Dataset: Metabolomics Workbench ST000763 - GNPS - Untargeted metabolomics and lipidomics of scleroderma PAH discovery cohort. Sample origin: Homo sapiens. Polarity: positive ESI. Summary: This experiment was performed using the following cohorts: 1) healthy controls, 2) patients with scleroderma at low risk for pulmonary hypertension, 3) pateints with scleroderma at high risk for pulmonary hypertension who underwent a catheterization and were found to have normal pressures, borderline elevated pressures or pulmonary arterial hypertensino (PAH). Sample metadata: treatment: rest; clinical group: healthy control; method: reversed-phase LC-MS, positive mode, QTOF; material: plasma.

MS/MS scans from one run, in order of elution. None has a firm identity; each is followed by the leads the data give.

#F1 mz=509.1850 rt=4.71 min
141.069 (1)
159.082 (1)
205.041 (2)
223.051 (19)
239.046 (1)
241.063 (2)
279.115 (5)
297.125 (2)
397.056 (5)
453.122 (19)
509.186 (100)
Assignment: Reads as metal adduct ion. (p = 0.66)

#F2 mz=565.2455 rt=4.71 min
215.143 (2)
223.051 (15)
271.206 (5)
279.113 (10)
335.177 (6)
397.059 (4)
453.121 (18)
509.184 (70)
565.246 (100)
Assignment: Tentative composition C29H43O7P2+. (p = 0.58).
Peaks:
271.206 C19H27O+
279.113 C8H25O6P2+
397.059 C17H19O7P2+
453.121 C21H27O7P2+
509.184 C25H35O7P2+ (C4H8 lost)
565.246 C29H43O7P2+ precursor

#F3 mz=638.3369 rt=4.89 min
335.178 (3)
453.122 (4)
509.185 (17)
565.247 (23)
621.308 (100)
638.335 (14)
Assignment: Tentative composition C33H54NO7P2+. (p = 0.59).
Structure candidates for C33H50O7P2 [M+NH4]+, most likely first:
CC(C)(C)c1ccc(OP2OCC3(CO2)COP(=O)(Oc2ccc(C(C)(C)C)cc2C(C)(C)C)OC3)c(C(C)(C)C)c1 (39%)
something else (61%)
Peaks:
453.122 C21H27O7P2+
509.185 C25H35O7P2+
565.247 C29H43O7P2+ (C4H11N lost)
621.308 C33H51O7P2+ (NH3 lost)
638.335 C33H54NO7P2+ precursor

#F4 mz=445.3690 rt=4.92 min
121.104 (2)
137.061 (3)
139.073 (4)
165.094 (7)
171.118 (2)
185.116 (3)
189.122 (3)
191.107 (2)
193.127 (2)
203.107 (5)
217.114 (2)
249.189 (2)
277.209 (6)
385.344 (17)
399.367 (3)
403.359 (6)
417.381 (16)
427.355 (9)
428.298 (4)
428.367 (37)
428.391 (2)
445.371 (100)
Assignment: Tentative composition C29H49O3+. A better scan would help confirm this. (p = 0.80).
Structure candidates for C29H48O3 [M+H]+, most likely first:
CC(C)CCCC(C)C1CCC2(C)C3C(=O)CC4C(C)C(O)CCC4(C)C34OC4CC12C (9%)
CCC1(O)CCC2C(=CCC3C2C(=O)CC2(C)C(C(C)CCC(O)C(C)(C)C)CCC32)C1 (3%)
CC(C)=CCCC(C)CCCC(C)CCCC(C)(O)CCC1=C(C)C(=O)C(C)=C(C)C1=O (3%)
something else (85%)
Peaks:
171.118 C13H15+
191.107 C12H15O2+
203.107 C13H15O2+
403.359 C27H47O2+ (C2H2O lost)
427.355 C29H47O2+ (H2O lost)
428.367 C29H48O2+•
445.371 C29H49O3+ precursor

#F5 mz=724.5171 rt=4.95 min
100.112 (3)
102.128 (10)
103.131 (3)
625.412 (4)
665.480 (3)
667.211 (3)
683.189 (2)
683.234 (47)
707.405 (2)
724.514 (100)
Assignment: Low-mass fragments fit 102.128 C6H16N+, 100.112 C6H14N+.

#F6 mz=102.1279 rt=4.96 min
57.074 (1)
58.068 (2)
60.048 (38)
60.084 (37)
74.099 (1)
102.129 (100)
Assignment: Tentative composition C6H16N+.

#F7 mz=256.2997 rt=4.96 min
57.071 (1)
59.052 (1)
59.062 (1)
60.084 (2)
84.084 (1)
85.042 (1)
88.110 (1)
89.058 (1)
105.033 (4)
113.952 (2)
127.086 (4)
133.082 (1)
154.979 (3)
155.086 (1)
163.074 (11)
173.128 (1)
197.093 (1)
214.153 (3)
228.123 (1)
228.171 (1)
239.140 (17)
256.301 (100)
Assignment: Tentative composition C17H38N+. The call may need more than this one scan.

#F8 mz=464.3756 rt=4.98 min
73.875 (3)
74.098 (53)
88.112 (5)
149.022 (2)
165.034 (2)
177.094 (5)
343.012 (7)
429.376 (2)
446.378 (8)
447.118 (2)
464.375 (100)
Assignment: Tentative composition C28H50NO4+. A better scan would help confirm this.

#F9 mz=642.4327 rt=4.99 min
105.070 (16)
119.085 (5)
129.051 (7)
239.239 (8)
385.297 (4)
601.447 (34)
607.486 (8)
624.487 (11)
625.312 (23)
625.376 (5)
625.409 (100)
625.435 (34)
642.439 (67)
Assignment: Precursor loses NH3 to 625.409. Low-mass fragments fit 105.070 C8H9+.

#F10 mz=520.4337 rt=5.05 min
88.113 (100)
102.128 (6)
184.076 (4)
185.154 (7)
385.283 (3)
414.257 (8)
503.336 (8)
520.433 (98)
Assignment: Low-mass fragments fit 102.128 C6H16N+, 88.113 C5H14N+. Ranked ion formulas (unconfirmed): C32H58NO4+ (score 0.29, explains 55%).

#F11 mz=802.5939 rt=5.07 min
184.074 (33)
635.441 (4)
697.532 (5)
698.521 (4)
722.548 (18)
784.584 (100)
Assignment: Ion C44H85NO9P+, likely [M+H]+ of C44H84NO9P; structure open. (p = 0.77).
Peaks:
184.074 C5H15NO4P+
722.548 C42H77NO6P+ (C2H8O3 lost)
784.584 C44H83NO8P+ (H2O lost)

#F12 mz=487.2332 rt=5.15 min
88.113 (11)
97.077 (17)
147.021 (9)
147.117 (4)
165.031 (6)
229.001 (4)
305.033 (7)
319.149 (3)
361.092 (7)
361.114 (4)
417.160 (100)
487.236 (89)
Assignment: Low-mass fragments fit 97.077 C5H9N2+, 88.113 C5H14N+.

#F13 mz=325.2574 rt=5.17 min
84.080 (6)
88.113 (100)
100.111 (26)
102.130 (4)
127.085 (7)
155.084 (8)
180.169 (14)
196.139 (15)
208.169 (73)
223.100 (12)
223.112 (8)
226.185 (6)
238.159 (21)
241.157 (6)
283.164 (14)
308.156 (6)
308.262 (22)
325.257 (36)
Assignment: Low-mass fragments fit 88.113 C5H14N+, 84.080 C5H10N+.

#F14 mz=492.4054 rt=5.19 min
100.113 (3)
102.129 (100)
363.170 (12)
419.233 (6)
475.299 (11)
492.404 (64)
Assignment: Tentative composition C30H54NO4+. The call may need more than this one scan. (p = 0.59)

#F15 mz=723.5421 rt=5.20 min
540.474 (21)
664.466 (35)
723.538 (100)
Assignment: Tentatively the lipid SM 34:2;O2 (C39H77N2O6P, [M+Na]+). (p = 0.55).
Peaks:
664.466 C36H68NNaO6P+ (C3H9N lost)
723.538 C39H77N2NaO6P+ precursor

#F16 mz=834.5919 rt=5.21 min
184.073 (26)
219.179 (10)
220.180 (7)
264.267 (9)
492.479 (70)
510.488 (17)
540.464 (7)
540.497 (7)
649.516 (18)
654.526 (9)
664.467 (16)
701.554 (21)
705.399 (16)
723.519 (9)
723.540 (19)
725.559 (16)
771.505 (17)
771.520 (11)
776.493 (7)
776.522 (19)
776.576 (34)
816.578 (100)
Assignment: Ion formula C44H84NO13+; adduct and structure open. (p = 0.99).
Peaks:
184.073 C9H12O4+•
492.479 C32H62NO2+
510.488 C32H64NO3+
540.464 C32H62NO5+
540.497 C33H66NO4+
664.467 C34H66NO11+
701.554 C40H77O9+
723.540 C42H75O9+
725.559 C42H77O9+
776.522 C40H74NO13+ (C4H10 lost)

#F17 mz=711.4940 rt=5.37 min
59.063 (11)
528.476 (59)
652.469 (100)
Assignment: Tentative composition C42H67N2O7+. Another ion of the same compound would help confirm this. (p = 0.83).
Peaks:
652.469 C41H64O6+•

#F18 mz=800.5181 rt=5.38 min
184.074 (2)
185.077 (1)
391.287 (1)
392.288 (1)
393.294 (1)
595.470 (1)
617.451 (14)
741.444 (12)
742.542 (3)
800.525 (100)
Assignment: Tentatively the lipid PC 36:6 (C44H76NO8P, [M+Na]+). (p = 0.60).
Peaks:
741.444 C41H67NaO8P+ (C3H9N lost)
800.525 C44H76NNaO8P+ precursor

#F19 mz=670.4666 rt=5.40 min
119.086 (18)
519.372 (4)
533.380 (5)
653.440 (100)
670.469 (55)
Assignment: Ion C40H64NO7+, likely [M+NH4]+ of C40H60O7; structure open. (p = 0.79).
Structure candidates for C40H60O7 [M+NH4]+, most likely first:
CCCCCCCCCCCCCCCCCC(=O)OCC(O)C1OC(c2ccc(C)cc2)OC2COC(c3ccc(C)cc3)OC21 (30%)
CCCCCCCCCCCCCCCCCC(=O)OCC(O)C1OC(c2ccc(C)c(C)c2)OC2COC(c3ccccc3)OC21 (in silico) (3%)
CCCCCCCCCCCCCCCC(=O)OCC(O)C1OC(c2ccc(CC)cc2)OC2COC(c3ccc(CC)cc3)OC21 (in silico) (3%)
something else (64%)
Peaks:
119.086 C9H11+
519.372 C31H51O6+
653.440 C40H61O7+ (NH3 lost)
670.469 C40H64NO7+ precursor

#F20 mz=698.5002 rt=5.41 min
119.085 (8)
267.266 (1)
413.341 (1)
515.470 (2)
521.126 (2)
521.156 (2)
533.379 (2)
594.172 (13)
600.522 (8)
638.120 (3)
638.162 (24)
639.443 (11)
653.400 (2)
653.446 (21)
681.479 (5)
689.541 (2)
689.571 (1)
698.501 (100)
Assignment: Precursor loses NH3 to 681.479, C2H7N to 653.446, H3PO4 to 600.522.

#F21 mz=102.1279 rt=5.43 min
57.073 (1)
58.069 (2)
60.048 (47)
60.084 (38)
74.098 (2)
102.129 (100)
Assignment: Tentative composition C6H16N+.

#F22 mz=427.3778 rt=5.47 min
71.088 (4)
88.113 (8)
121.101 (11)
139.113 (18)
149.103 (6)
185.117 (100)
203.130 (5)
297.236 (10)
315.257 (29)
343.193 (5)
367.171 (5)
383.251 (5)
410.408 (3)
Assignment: Low-mass fragments fit 139.113 C9H15O+, 121.101 C9H13+, 88.113 C5H14N+. Ranked ion formulas (unconfirmed): C26H51O4+ (score 0.50, explains 37%).
